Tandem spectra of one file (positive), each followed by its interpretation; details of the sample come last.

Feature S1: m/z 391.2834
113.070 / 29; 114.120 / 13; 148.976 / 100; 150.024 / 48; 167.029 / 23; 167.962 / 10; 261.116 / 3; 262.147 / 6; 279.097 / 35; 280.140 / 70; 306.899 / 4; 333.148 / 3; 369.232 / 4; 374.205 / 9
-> Ion formula probably C24H39O4+. A better scan would help confirm this. Some main peaks are unassigned, so the spectrum may be mixed. Elutes at 782 s.

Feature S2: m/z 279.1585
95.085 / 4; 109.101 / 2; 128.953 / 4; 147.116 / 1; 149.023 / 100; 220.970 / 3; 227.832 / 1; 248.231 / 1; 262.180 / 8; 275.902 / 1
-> Ion C16H23O4+, likely [M+H]+ of C16H22O4; structure open. Elutes at 796 s.
Possible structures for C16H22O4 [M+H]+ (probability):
  Dibutyl phthalate, CCCCOC(=O)c1ccccc1C(=O)OCCCC 0.30
  Diisobutyl phthalate, CC(C)COC(=O)c1ccccc1C(=O)OCC(C)C 0.11
  MEHP, CCCCC(CC)COC(=O)c1ccccc1C(=O)O 0.07
  Octyl hydrogen phthalate, CCCCCCCCOC(=O)c1ccccc1C(=O)O 0.05
  not listed 0.47

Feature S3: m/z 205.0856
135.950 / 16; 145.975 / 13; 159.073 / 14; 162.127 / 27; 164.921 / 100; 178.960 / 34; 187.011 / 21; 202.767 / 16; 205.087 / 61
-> Likely inorganic or metal-containing ion. A better scan would help confirm this. Elutes at 797 s.

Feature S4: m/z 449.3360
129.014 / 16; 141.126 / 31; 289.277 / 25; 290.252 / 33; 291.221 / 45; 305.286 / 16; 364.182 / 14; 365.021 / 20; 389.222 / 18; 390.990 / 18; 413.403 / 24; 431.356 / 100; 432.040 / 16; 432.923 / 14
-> Ion formula probably C26H45N2O4+. A better scan would help confirm this. Some main peaks are unassigned, so the spectrum may be mixed. Elutes at 800 s.

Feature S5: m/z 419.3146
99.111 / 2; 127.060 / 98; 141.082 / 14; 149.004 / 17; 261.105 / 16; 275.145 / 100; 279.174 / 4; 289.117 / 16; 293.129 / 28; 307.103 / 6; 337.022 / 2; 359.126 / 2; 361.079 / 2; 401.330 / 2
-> Ion formula probably C26H43O4+. A better scan would help confirm this. Some main peaks are unassigned, so the spectrum may be mixed. Elutes at 805 s.

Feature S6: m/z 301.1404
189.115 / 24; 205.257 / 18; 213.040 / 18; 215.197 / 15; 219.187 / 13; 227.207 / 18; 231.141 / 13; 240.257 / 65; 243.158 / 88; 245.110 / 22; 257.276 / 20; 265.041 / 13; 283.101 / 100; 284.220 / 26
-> Ion formula probably C16H22NaO4+. A better scan would help confirm this. Some main peaks are unassigned, so the spectrum may be mixed. Elutes at 817 s.

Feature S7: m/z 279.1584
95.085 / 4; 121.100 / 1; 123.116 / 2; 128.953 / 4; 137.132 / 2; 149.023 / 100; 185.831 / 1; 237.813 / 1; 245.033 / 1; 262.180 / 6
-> Ion C16H23O4+, likely [M+H]+ of C16H22O4; structure open. Likely class: Benzene and substituted derivatives. Elutes at 822 s.
Possible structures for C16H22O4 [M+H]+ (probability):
  Dibutyl phthalate, CCCCOC(=O)c1ccccc1C(=O)OCCCC 0.30
  Diisobutyl phthalate, CC(C)COC(=O)c1ccccc1C(=O)OCC(C)C 0.11
  MEHP, CCCCC(CC)COC(=O)c1ccccc1C(=O)O 0.07
  Octyl hydrogen phthalate, CCCCCCCCOC(=O)c1ccccc1C(=O)O 0.05
  not listed 0.47

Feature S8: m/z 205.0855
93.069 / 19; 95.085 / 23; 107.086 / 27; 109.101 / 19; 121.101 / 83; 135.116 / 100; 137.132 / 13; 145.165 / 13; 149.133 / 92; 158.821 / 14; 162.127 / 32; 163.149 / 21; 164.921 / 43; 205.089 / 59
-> Composition C12H13O3+; not identified further. A better scan would help confirm this. Elutes at 824 s.

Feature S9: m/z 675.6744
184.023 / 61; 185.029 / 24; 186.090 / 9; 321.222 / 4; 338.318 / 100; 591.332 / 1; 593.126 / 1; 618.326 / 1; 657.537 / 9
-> Composition C44H87N2O2+; not identified further. A better scan would help confirm this. Elutes at 829 s.

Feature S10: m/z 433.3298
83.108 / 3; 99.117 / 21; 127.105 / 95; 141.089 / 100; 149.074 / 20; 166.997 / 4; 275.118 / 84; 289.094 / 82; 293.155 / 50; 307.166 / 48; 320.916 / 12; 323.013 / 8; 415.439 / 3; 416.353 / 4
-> Ion formula probably C27H45O4+. Some main peaks are unassigned, so the spectrum may be mixed. Elutes at 836 s.

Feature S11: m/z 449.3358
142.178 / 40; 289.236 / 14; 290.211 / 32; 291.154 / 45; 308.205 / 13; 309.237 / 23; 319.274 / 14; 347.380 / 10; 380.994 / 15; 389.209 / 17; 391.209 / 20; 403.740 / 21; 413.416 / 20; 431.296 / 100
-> Ion formula probably C26H45N2O4+. A better scan would help confirm this. Some main peaks are unassigned, so the spectrum may be mixed. Elutes at 842 s.

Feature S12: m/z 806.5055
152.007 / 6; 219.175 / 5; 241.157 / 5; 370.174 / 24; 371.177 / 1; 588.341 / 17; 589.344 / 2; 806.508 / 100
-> Tentatively CC(C)Cc1cc(Cn2c(=O)n(Cc3cc(CC(C)C)c(O)c(C(C)(C)C)c3)c(=O)n(Cc3cc(CC(C)C)c(O)c(C(C)(C)C)c3)c2=O)cc(C(C)(C)C)c1O or a related isomer (C48H69N3O6, [M+Na]+). Likely class: Benzene and substituted derivatives. Elutes at 848 s.
Possible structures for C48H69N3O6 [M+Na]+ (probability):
  Irganox 3114, CC(C)(C)c1cc(Cn2c(=O)n(Cc3cc(C(C)(C)C)c(O)c(C(C)(C)C)c3)c(=O)n(Cc3cc(C(C)(C)C)c(O)c(C(C)(C)C)c3)c2=O)cc(C(C)(C)C)c1O 0.30
  CC(C)Cc1cc(Cn2c(=O)n(Cc3cc(CC(C)C)c(O)c(C(C)(C)C)c3)c(=O)n(Cc3cc(CC(C)C)c(O)c(C(C)(C)C)c3)c2=O)cc(C(C)(C)C)c1O 0.03
  not listed 0.67

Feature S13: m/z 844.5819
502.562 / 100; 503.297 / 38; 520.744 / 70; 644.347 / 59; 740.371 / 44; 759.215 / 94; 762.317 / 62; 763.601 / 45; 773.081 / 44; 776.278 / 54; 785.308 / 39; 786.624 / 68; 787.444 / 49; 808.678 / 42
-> Ion formula probably C49H83NO8P+. Some main peaks are unassigned, so the spectrum may be mixed. Elutes at 851 s.

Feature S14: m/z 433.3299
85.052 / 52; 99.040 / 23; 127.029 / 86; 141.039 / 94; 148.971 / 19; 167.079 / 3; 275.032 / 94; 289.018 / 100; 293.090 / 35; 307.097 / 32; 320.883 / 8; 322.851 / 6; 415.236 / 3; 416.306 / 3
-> Ion formula probably C27H45O4+. A better scan would help confirm this. Some main peaks are unassigned, so the spectrum may be mixed. Elutes at 857 s.

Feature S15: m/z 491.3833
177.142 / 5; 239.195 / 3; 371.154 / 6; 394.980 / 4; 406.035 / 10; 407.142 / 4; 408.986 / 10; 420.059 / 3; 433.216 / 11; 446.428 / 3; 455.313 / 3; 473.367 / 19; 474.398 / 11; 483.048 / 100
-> Ion formula probably C29H51N2O4+. A better scan would help confirm this. Some main peaks are unassigned, so the spectrum may be mixed. Elutes at 860 s.

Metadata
Organism: Homo sapiens
Mass spectrometer: LTQ Velos ETD
Study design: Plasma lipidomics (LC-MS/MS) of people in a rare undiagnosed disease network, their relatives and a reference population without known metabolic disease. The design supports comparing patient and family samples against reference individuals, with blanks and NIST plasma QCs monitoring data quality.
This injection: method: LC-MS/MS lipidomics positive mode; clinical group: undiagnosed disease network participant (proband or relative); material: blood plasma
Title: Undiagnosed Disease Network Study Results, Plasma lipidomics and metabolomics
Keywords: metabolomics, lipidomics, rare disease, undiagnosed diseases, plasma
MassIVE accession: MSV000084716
